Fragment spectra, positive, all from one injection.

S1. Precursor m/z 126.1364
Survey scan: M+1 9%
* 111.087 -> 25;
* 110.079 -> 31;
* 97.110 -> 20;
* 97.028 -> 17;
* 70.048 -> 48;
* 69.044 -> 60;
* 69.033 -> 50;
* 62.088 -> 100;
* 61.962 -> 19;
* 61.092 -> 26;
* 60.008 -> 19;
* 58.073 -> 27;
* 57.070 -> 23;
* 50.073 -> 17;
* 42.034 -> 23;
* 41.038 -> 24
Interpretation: Precursor loses C5H8 to 58.073. RT = 0.3 min Energy setting: 35.

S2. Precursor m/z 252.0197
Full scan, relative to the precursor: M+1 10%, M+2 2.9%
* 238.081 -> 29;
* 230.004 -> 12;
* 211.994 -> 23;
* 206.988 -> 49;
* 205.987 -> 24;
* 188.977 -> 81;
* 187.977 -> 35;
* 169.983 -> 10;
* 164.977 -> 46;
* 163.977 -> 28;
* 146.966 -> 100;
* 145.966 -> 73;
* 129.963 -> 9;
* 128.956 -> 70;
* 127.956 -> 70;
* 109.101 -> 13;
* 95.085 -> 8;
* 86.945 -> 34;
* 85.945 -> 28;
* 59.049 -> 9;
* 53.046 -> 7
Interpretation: Reads as inorganic or metal-containing ion. RT = 0.3 min Energy setting: 35.

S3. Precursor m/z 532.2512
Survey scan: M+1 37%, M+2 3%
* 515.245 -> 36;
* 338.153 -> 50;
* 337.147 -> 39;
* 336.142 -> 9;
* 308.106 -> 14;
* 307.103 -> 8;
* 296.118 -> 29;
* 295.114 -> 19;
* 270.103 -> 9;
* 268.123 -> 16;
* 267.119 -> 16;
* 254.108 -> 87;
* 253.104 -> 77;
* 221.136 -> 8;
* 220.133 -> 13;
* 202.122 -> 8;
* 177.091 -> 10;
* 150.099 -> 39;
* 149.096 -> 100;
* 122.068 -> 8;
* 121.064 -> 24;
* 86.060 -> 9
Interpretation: Small ions: 149.096 C10H13O+, 121.064 C8H9O+, 86.060 C4H8NO+. RT = 0.3 min Energy setting: 35.

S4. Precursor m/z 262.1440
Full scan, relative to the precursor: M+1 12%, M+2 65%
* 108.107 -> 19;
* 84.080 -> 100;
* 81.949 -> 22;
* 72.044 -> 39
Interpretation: Tentative composition C15H20NO3+. This scan alone may not settle the call. RT = 0.3 min Energy setting: 35.
Assigned peaks: 84.080 C5H10N+ (C10H10O3 lost); 72.044 C3H6NO+ (C12H14O2 lost)

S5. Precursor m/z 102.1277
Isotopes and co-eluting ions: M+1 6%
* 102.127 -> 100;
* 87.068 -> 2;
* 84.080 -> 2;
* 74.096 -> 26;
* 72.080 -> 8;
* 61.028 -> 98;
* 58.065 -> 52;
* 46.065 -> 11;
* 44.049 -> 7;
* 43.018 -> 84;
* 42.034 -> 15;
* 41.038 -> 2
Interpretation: Ion formula C6H16N+; adduct and structure open. RT = 0.3 min Energy setting: 35.

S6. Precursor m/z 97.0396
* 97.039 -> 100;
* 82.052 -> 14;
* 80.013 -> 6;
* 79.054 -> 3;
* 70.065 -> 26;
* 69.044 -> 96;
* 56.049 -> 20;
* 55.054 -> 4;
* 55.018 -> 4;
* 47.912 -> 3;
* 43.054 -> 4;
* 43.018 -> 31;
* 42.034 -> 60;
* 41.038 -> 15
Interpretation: Ion C4H5N2O+, likely [M+H]+ of C4H4N2O; structure open. The spectrum may be mixed. RT = 0.3 min Energy setting: 35.
Ranked candidates for C4H4N2O [M+H]+: 1H-imidazole-5-carbaldehyde, O=Cc1cnc[nH]1 0.09; Pyrimidone, Oc1ncccn1 0.03; something else 0.88
Assigned peaks: 97.039 C4H5N2O+ (precursor); 80.013 C4H2NO+ (NH3 lost); 69.044 C3H5N2+ (CO lost); 43.018 C2H3O+ (C2H2N2 lost); 42.034 C2H4N+ (C2HNO lost); 41.038 C3H5+ (CN2O lost)

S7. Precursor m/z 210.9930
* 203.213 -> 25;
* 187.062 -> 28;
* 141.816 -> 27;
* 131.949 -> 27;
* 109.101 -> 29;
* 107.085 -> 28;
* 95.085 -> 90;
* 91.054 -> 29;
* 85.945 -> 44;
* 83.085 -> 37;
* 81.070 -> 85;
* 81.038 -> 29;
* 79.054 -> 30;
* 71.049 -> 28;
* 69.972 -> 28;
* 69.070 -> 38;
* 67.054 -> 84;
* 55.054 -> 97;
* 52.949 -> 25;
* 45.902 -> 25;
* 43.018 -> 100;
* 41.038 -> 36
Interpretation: Not annotated. RT = 0.3 min Energy setting: 35.

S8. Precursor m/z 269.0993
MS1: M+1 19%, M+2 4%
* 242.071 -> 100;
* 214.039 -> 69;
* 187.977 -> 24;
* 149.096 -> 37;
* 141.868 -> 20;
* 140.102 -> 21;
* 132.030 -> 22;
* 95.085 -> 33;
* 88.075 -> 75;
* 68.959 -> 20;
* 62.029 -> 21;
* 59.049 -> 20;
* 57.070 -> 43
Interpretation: Tentative composition C17H17OS+. This scan alone may not settle the call. Some main peaks are unassigned, so the spectrum may be mixed. RT = 0.3 min Energy setting: 35.

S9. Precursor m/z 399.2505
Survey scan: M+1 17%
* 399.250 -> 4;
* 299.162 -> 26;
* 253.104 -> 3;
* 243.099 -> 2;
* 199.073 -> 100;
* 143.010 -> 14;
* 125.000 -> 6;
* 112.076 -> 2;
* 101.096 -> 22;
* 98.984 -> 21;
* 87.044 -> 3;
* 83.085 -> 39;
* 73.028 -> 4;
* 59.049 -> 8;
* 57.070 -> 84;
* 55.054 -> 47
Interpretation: [M+H]+ of C18H39O7P; best candidate, uncertain: Tri(butoxyethyl)phosphate, CCCCOCCOP(=O)(OCCOCCCC)OCCOCCCC. Likely class: Organic phosphoric acids and derivatives. RT = 0.3 min Energy setting: 35.
Ranked candidates for C18H39O7P [M+H]+: Tri(butoxyethyl)phosphate, CCCCOCCOP(=O)(OCCOCCCC)OCCOCCCC 0.55; something else 0.45
Assigned peaks: 399.250 C18H40O7P+ (precursor); 199.073 C6H16O5P+; 143.010 C2H8O5P+; 125.000 C2H6O4P+; 101.096 C6H13O+; 98.984 H4O4P+; 83.085 C6H11+; 59.049 C3H7O+; 57.070 C4H9+; 55.054 C4H7+

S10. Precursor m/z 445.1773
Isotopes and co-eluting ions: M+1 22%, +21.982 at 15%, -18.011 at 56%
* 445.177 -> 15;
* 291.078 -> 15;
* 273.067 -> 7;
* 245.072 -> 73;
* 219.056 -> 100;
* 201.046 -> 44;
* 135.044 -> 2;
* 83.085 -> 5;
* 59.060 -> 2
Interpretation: Candidate ion formulas, none certain: C24H30O6P+, score 0.75. Top candidate: [M+H]+ of C24H29O6P. Under C24H30O6P+: main product ions: 291.078 C15H16O4P+, 273.067 C15H14O3P+, 83.085 C6H11+. RT = 0.3 min Energy setting: 35.

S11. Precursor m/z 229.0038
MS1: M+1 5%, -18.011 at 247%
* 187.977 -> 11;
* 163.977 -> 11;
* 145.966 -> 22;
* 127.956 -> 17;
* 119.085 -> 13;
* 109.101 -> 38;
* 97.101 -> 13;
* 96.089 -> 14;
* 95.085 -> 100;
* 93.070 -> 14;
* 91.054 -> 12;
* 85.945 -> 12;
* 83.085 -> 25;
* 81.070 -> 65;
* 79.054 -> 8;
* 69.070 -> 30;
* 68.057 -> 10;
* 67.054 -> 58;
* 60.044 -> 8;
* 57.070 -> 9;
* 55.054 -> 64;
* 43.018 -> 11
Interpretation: No confident match or formula. RT = 0.3 min Energy setting: 35.

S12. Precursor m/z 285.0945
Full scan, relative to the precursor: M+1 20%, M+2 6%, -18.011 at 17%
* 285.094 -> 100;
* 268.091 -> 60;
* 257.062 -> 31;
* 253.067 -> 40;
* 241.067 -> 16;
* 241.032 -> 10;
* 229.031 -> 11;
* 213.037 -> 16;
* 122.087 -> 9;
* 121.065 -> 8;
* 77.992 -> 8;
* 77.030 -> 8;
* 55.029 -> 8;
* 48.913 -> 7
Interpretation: Precursor loses C2H4 to 257.062, CH4O to 253.067, C4H8 to 229.031. Candidate ion formulas, none certain: C17H17O2S+, score 0.50; C11H18NaO7+, score 0.43. Top candidate: [M+H]+ of C17H16O2S. Under C17H17O2S+: fragments: 257.062 C15H13O2S+, 253.067 C16H13OS+, 241.067 C15H13OS+, 229.031 C13H9O2S+, 213.037 C13H9OS+, 121.065 C8H9O+. RT = 0.3 min Energy setting: 35.

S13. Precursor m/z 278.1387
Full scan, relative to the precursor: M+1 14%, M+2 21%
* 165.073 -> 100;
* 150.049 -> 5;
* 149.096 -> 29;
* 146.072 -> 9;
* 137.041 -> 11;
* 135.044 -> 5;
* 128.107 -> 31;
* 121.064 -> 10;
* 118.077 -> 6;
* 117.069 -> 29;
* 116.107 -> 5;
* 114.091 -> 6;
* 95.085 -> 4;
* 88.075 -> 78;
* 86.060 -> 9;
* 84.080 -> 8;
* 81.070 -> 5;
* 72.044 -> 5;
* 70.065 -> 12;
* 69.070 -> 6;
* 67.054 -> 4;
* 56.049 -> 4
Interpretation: Ion C15H20NO4+, likely [M+H]+ of C15H19NO4; structure open. Likely class: Carboxylic acids and derivatives. This scan alone may not settle the call. RT = 0.3 min Energy setting: 35.
Assigned peaks: 149.096 C10H13O+ (C5H7NO3 lost); 135.044 C8H7O2+ (C7H13NO2 lost); 128.107 C7H14NO+ (C8H6O3 lost); 121.064 C8H9O+ (C7H11NO3 lost); 117.069 C9H9+ (C6H11NO4 lost); 116.107 C6H14NO+ (C9H6O3 lost); 114.091 C6H12NO+ (C9H8O3 lost); 95.085 C7H11+ (C8H9NO4 lost); 88.075 C4H10NO+ (C11H10O3 lost); 86.060 C4H8NO+ (C11H12O3 lost); 84.080 C5H10N+ (C10H10O4 lost); 81.070 C6H9+ (C9H11NO4 lost); 72.044 C3H6NO+; 70.065 C4H8N+; 69.070 C5H9+; 67.054 C5H7+; 56.049 C3H6N+

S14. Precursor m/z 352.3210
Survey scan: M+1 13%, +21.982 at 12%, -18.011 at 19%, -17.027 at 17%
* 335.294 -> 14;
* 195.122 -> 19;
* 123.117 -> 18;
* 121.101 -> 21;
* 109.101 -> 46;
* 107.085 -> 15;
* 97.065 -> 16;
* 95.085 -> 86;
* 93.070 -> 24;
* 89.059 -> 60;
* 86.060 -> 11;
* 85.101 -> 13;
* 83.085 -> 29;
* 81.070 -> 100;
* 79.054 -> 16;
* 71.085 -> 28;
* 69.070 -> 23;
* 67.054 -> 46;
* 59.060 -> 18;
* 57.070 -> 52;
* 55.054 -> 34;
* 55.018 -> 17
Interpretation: Ion C22H42NO2+, likely [M+NH4]+ of C22H38O2; structure open. Likely class: Fatty Acyls. RT = 0.3 min Energy setting: 35.
Assigned peaks: 335.294 C22H39O2+ (NH3 lost); 123.117 C9H15+; 121.101 C9H13+; 109.101 C8H13+; 107.085 C8H11+; 97.065 C6H9O+; 95.085 C7H11+; 93.070 C7H9+; 85.101 C6H13+; 83.085 C6H11+; 81.070 C6H9+; 79.054 C6H7+; 71.085 C5H11+; 69.070 C5H9+; 67.054 C5H7+; 57.070 C4H9+; 55.054 C4H7+; 55.018 C3H3O+

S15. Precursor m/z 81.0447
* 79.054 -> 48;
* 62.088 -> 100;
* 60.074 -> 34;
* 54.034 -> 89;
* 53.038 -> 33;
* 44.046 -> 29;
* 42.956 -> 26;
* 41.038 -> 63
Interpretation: Ion C4H5N2+, likely [M+H]+ of C4H4N2; structure open. RT = 0.3 min Energy setting: 35.

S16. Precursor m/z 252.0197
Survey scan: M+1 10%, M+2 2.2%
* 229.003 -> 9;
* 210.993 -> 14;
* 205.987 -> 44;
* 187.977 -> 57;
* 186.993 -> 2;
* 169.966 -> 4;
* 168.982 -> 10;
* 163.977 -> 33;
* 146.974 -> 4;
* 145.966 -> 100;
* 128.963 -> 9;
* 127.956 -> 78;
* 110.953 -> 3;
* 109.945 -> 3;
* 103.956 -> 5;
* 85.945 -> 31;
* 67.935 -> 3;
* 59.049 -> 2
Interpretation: Reads as inorganic or metal-containing ion. RT = 0.4 min Energy setting: 35.

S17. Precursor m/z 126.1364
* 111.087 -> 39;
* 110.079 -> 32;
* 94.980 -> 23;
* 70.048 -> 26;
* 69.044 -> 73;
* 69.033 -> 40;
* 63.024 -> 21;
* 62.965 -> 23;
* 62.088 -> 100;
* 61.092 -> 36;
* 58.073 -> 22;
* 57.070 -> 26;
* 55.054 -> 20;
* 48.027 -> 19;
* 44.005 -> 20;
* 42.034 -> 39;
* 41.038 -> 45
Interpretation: Precursor loses C5H8 to 58.073. RT = 0.4 min Energy setting: 35.

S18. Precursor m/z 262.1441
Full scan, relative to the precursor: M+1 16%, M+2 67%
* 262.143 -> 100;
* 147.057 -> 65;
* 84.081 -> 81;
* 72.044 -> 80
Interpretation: Tentative composition C15H20NO3+. This scan alone may not settle the call. RT = 0.4 min Energy setting: 35.
Assigned peaks: 262.143 C15H20NO3+ (precursor); 84.081 C5H10N+ (C10H10O3 lost); 72.044 C3H6NO+ (C12H14O2 lost)

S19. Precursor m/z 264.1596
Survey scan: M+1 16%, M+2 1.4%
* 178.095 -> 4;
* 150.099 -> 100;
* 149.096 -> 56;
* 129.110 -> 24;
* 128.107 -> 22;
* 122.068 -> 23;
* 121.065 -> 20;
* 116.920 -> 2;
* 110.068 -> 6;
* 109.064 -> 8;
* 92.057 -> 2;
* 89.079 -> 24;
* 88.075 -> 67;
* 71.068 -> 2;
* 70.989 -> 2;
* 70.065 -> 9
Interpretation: Ion C15H22NO3+, likely [M+H]+ of C15H21NO3; structure open. Some main peaks are unassigned, so the spectrum may be mixed. RT = 0.4 min Energy setting: 35.

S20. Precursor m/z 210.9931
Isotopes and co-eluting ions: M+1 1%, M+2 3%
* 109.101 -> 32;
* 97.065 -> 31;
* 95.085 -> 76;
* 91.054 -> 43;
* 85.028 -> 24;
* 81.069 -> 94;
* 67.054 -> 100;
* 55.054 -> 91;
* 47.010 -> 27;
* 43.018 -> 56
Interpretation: Unassigned. RT = 0.4 min Energy setting: 35.

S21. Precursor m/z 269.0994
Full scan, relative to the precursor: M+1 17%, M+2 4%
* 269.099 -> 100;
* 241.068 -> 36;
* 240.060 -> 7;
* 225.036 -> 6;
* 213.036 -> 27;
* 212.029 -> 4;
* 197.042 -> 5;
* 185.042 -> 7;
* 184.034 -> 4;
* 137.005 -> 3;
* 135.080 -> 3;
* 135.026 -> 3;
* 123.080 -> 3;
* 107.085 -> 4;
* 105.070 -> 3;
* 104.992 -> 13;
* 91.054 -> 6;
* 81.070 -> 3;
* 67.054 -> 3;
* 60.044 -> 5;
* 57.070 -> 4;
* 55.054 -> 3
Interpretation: Likely 2,4-Diethyl-thioxanthen-9-one, CCc1cc(CC)c2sc3ccccc3c(=O)c2c1 or a close isomer (C17H16OS, [M+H]+). RT = 0.4 min Energy setting: 35.
Ranked candidates for C17H16OS [M+H]+: 2,4-Diethyl-thioxanthen-9-one, CCc1cc(CC)c2sc3ccccc3c(=O)c2c1 0.26; 1,2-diethylthioxanthen-9-one, CCc1ccc2sc3ccccc3c(=O)c2c1CC 0.05; 2,7-diethylthioxanthen-9-one, CCc1ccc2sc3ccc(CC)cc3c(=O)c2c1 0.03; 1,4-diethylthioxanthen-9-one, CCc1ccc(CC)c2c(=O)c3ccccc3sc12 0.03; something else 0.63
Assigned peaks: 269.099 C17H17OS+ (precursor); 241.068 C15H13OS+ (C2H4 lost); 240.060 C15H12OS+•; 225.036 C14H9OS+ (C3H8 lost); 213.036 C13H9OS+ (C4H8 lost); 197.042 C13H9S+ (C4H8O lost); 185.042 C12H9S+ (C5H8O lost); 184.034 C12H8S+•; 137.005 C7H5OS+ (C10H12 lost); 135.080 C9H11O+ (C8H6S lost); 135.026 C8H7S+ (C9H10O lost); 123.080 C8H11O+ (C9H6S lost); 107.085 C8H11+ (C9H6OS lost); 105.070 C8H9+ (C9H8OS lost); 91.054 C7H7+ (C10H10OS lost); 81.070 C6H9+ (C11H8OS lost); 67.054 C5H7+; 57.070 C4H9+; 55.054 C4H7+

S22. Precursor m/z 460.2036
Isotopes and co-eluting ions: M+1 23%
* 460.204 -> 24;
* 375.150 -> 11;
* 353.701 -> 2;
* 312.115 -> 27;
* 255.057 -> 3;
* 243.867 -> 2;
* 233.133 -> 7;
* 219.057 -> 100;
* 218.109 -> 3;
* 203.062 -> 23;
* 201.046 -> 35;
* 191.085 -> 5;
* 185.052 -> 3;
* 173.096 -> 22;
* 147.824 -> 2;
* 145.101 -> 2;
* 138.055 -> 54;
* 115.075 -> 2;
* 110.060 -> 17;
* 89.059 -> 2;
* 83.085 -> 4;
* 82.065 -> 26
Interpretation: Small ions: 138.055 C7H8NO2+, 110.060 C6H8NO+, 82.065 C5H8N+. RT = 0.4 min Energy setting: 35.

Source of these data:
Sample origin: Homo sapiens
MS platform: Thermo Orbitrap Fusion Lumos Tribrid
Sample: method: HILIC positive; treatment: CD19 CAR T cell therapy; time: day 28 after CAR T infusion; clinical group: leukemia, short-term responder to CD19 CAR T therapy; material: bone marrow serum; outcome: Short term responders
Dataset: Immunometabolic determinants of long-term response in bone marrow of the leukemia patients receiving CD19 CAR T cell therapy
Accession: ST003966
